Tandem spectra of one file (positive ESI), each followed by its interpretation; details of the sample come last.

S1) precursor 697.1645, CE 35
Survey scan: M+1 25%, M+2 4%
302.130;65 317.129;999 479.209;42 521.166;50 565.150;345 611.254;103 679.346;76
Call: Candidate ion formulas, none certain: C34H30N2NaO13+, score 0.38. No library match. Retention time: 2770 s.

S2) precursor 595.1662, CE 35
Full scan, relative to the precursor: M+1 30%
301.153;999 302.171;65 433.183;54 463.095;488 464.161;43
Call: Ion formula C27H31O15+; adduct and structure open. This scan alone may not settle the call. Much of the strong signal is not assigned to this ion. Retention time: 2772 s.

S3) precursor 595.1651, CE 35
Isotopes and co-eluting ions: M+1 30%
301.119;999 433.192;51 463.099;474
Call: Tentative composition C27H31O15+. This scan alone may not settle the call. Retention time: 2774 s.

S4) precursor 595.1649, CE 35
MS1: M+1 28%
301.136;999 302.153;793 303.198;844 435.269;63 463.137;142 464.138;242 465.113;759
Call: Tentative composition C27H31O15+. This scan alone may not settle the call. Much of the strong signal is not assigned to this ion. Retention time: 2776 s.

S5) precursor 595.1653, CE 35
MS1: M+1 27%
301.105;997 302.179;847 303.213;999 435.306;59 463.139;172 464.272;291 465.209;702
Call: Tentative composition C27H31O15+. This scan alone may not settle the call. Retention time: 2778 s.

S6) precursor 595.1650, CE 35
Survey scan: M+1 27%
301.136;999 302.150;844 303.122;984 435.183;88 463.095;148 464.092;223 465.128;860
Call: Tentative composition C27H31O15+. This scan alone may not settle the call. Retention time: 2781 s.

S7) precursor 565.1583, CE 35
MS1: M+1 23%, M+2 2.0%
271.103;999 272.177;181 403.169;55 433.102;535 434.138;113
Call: Candidate ion formulas, none certain: C30H26N2NaO8+, score 0.28. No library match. Retention time: 2790 s.

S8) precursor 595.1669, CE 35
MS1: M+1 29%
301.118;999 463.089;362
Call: Tentative composition C27H31O15+. This scan alone may not settle the call. Much of the strong signal is not assigned to this ion. Retention time: 2795 s.

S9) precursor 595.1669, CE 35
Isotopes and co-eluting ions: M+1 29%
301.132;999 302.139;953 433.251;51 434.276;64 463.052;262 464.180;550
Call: Tentative composition C27H31O15+. This scan alone may not settle the call. Much of the strong signal is not assigned to this ion. Retention time: 2796 s.

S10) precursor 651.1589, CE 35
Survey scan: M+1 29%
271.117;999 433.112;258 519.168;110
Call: Tentative composition C29H31O17+. This scan alone may not settle the call. (p = 0.78). Retention time: 2796 s.
Candidates, with the chance of each: O=C(O)CC(=O)OCC1OC(Oc2cc3c(O)cc(O)cc3[o+]c2-c2ccc(O)cc2)C(OC2OCC(O)C(O)C2O)C(O)C1O as [M]+, p=0.11; Malonylapiin, O=C(O)CC(=O)OCC1OC(Oc2cc(O)c3c(=O)cc(-c4ccc(O)cc4)oc3c2)C(OC2OCC(O)(CO)C2O)C(O)C1O as [M+H]+, p=0.04; not listed, p=0.85

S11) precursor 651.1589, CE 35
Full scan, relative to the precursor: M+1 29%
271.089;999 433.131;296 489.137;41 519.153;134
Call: Tentative composition C29H31O17+. This scan alone may not settle the call. Much of the strong signal is not assigned to this ion. Retention time: 2796 s.

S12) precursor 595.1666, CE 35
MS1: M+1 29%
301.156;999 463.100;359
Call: Ion formula C27H31O15+; adduct and structure open. This scan alone may not settle the call. Retention time: 2798 s.

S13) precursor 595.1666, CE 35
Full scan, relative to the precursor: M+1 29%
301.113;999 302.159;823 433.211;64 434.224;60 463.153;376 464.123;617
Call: Ion formula C27H31O15+; adduct and structure open. This scan alone may not settle the call. Much of the strong signal is not assigned to this ion. Retention time: 2798 s.

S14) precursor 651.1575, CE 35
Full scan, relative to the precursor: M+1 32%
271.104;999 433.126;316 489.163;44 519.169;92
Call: Tentative composition C29H31O17+. This scan alone may not settle the call. Retention time: 2798 s.

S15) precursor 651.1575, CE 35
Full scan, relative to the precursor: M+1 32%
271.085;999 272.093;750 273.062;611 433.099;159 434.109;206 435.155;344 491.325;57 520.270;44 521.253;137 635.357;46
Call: Tentative composition C29H31O17+. This scan alone may not settle the call. Much of the strong signal is not assigned to this ion. Retention time: 2799 s.

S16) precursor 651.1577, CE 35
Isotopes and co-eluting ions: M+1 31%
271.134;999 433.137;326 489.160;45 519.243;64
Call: Tentative composition C29H31O17+. This scan alone may not settle the call. (p = 0.79). Retention time: 2800 s.
Candidates, with the chance of each: O=C(O)CC(=O)OCC1OC(Oc2cc3c(O)cc(O)cc3[o+]c2-c2ccc(O)cc2)C(OC2OCC(O)C(O)C2O)C(O)C1O as [M]+, p=0.11; Malonylapiin, O=C(O)CC(=O)OCC1OC(Oc2cc(O)c3c(=O)cc(-c4ccc(O)cc4)oc3c2)C(OC2OCC(O)(CO)C2O)C(O)C1O as [M+H]+, p=0.04; not listed, p=0.85

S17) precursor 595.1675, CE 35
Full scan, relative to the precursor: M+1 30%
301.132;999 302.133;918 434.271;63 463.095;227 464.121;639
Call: Ion formula C27H31O15+; adduct and structure open. This scan alone may not settle the call. Much of the strong signal is not assigned to this ion. Retention time: 2800 s.

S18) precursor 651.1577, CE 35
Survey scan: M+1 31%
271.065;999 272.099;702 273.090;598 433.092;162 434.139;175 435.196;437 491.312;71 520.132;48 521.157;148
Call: Tentative composition C29H31O17+. This scan alone may not settle the call. Retention time: 2801 s.

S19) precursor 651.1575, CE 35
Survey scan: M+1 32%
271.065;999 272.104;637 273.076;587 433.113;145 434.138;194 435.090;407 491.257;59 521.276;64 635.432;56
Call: Tentative composition C29H31O17+. This scan alone may not settle the call. (p = 0.78). Retention time: 2802 s.
Candidates, with the chance of each: O=C(O)CC(=O)OCC1OC(Oc2cc3c(O)cc(O)cc3[o+]c2-c2ccc(O)cc2)C(OC2OCC(O)C(O)C2O)C(O)C1O as [M]+, p=0.11; Malonylapiin, O=C(O)CC(=O)OCC1OC(Oc2cc(O)c3c(=O)cc(-c4ccc(O)cc4)oc3c2)C(OC2OCC(O)(CO)C2O)C(O)C1O as [M+H]+, p=0.04; not listed, p=0.85

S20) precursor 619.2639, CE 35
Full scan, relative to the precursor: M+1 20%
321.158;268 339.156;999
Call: Candidate ion formulas, none certain: C26H43N4O11S+, score 0.42. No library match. Retention time: 2802 s.

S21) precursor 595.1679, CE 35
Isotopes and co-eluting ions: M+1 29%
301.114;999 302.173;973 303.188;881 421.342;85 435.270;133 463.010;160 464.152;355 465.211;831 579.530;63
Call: Ion formula C27H31O15+; adduct and structure open. This scan alone may not settle the call. Retention time: 2803 s.

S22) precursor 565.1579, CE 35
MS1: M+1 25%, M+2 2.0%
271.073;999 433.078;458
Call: Tentative composition C26H29O14+. This scan alone may not settle the call. Retention time: 2809 s.

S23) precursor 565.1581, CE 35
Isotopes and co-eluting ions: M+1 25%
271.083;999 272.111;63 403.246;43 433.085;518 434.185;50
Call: Candidate ion formulas, none certain: C30H26N2NaO8+, score 0.23. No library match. Retention time: 2811 s.

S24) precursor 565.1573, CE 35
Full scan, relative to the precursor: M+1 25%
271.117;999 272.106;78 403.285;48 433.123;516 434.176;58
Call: Tentative composition C26H29O14+. This scan alone may not settle the call. (p = 0.84). Retention time: 2814 s.
Candidates, with the chance of each: Apiin, O=c1cc(-c2ccc(O)cc2)oc2cc(OC3OC(CO)C(O)C(O)C3OC3OCC(O)(CO)C3O)cc(O)c12 as [M+H]+, p=0.19; Pelargonidin 3-lathyroside, OCC1OC(Oc2cc3c(O)cc(O)cc3[o+]c2-c2ccc(O)cc2)C(OC2OCC(O)C(O)C2O)C(O)C1O as [M]+, p=0.04; not listed, p=0.77

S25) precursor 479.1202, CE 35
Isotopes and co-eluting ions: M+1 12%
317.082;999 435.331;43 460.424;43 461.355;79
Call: Candidate ion formulas, none certain: C22H23O12+, score 0.10. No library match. Retention time: 2814 s.

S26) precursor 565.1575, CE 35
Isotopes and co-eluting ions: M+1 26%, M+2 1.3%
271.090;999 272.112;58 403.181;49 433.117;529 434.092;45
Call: Mass differences fit C5H8O4 to 433.117. Tentative composition C26H29O14+. This scan alone may not settle the call. Much of the strong signal is not assigned to this ion. Retention time: 2816 s.

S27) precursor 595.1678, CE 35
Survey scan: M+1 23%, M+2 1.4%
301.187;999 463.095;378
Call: Ion formula C27H31O15+; adduct and structure open. This scan alone may not settle the call. Much of the strong signal is not assigned to this ion. Retention time: 2821 s.

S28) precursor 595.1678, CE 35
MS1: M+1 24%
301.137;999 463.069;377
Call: Ion formula C27H31O15+; adduct and structure open. This scan alone may not settle the call. Much of the strong signal is not assigned to this ion. Retention time: 2823 s.

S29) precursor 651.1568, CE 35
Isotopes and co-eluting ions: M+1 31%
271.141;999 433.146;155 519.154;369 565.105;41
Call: Candidate ion formulas, none certain: C21H37N2O17P2+, score 0.11. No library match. Retention time: 2825 s.

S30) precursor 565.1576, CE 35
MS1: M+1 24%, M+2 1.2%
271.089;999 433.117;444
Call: Mass differences fit C5H8O4 to 433.117. Tentative composition C26H29O14+. This scan alone may not settle the call. Much of the strong signal is not assigned to this ion. Retention time: 2830 s.

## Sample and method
Listed for the study as a whole: Petroselinum crispum, blank sample
Mass spectrometer: LTQ-FT (Thermo Fisher Scientific)
This injection: treatment: cultivation shelf grown, 15N labeled; tissue: shoot; cultivar: Paramount; organism: Petroselinum crispum
Data set: LC-MS analysis of parsley
